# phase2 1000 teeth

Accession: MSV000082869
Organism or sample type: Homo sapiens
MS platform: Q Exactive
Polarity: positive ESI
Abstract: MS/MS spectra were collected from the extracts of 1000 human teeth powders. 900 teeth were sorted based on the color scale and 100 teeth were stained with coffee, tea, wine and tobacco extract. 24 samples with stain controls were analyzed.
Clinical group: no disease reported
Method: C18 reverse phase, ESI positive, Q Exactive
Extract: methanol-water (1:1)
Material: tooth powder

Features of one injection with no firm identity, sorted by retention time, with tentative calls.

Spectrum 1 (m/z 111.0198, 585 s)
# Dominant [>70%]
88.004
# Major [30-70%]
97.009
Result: Tentative composition C2H8O3P+. A better scan would help confirm this. Some main peaks are unassigned, so the spectrum may be mixed.

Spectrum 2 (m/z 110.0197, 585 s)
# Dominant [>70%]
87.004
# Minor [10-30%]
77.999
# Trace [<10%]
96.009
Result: Reads as magnesium adduct ion (MgC2H4N3O+). A better scan would help confirm this.

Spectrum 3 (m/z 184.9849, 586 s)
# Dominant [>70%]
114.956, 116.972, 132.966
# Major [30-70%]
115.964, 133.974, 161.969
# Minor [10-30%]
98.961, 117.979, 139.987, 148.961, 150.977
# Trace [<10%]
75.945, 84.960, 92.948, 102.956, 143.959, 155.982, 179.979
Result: Reads as inorganic or metal-containing ion.

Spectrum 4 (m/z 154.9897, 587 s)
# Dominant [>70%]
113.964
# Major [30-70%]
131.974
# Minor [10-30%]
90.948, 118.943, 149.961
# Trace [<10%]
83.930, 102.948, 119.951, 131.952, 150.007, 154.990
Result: Reads as inorganic or metal-containing ion.

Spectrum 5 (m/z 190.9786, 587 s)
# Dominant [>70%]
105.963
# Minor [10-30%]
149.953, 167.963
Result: Reads as inorganic or metal-containing ion.

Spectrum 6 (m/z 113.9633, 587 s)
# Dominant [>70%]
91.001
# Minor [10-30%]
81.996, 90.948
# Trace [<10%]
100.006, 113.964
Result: Reads as inorganic or metal-containing ion. A better scan would help confirm this.

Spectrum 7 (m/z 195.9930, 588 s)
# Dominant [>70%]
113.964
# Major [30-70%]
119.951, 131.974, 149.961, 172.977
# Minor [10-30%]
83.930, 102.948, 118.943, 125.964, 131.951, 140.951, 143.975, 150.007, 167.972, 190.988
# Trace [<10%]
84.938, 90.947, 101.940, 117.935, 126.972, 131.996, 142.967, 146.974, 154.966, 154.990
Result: Reads as inorganic or metal-containing ion.

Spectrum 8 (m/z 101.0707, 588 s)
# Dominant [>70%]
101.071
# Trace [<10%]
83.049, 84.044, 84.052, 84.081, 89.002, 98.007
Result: Tentative composition C4H9N2O+.

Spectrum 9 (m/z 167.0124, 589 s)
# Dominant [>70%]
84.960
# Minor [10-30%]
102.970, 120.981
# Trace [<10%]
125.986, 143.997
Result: Reads as inorganic or metal-containing ion.

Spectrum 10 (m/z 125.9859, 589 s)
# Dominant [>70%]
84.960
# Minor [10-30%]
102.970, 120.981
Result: Reads as calcium adduct ion (CaC3H4NO2+).

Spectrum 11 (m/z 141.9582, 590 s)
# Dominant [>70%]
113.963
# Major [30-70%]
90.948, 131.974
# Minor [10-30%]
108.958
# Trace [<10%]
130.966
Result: Reads as inorganic or metal-containing ion.

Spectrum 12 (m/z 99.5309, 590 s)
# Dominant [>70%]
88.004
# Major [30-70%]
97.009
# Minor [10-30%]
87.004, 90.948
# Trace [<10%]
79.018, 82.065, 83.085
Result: Unknown.

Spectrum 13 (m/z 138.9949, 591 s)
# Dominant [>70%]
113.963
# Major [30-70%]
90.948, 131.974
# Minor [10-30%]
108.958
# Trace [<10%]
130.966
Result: Reads as inorganic or metal-containing ion.

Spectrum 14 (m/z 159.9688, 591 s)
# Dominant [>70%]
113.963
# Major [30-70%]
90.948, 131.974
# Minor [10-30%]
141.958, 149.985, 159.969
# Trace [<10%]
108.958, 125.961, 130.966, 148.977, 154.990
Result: Reads as inorganic or metal-containing ion.

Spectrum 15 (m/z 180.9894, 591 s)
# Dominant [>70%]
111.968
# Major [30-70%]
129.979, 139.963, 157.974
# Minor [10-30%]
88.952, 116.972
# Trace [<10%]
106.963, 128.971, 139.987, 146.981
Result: Reads as inorganic or metal-containing ion.

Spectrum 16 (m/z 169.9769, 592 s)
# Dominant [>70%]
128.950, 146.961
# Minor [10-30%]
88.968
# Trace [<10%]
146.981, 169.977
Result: Reads as inorganic or metal-containing ion.
